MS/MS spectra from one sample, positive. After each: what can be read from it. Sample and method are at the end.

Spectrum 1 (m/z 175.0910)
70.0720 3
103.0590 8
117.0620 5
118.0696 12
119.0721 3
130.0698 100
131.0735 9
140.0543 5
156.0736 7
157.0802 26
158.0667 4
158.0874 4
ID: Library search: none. Formula candidates: C7H15N2OS+ 0.44. Losses from the precursor: H2O to 157.0802, CH3NO to 130.0698. Eluted at 96 s.

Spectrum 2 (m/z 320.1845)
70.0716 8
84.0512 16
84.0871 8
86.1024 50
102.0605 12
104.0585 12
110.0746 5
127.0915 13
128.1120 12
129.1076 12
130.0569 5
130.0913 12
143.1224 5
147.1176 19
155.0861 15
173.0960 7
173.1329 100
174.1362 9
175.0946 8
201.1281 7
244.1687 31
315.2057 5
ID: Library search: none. No formula scored well. By mass alone: 155.0861 C12H11+, 147.1176 C11H15+. Eluted at 71 s.

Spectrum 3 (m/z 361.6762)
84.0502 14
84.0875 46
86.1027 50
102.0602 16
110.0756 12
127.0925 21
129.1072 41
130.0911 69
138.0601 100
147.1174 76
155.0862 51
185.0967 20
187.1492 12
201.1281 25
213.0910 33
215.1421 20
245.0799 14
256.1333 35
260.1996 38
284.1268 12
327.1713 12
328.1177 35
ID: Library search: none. No formula scored well. By mass alone: 155.0862 C12H11+, 147.1174 C11H15+. Eluted at 72 s.

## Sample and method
Sample origin: Staphylococcus aureus
Mass spectrometer: maXis
Preparation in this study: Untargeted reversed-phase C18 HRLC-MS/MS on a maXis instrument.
Method: RP-C18 untargeted LC-MS/MS, maXis
Medium: RPMI
Study: UCSD U01 iARM Set01 COM01 RPMI Metabolomics Untargeted RP-C18
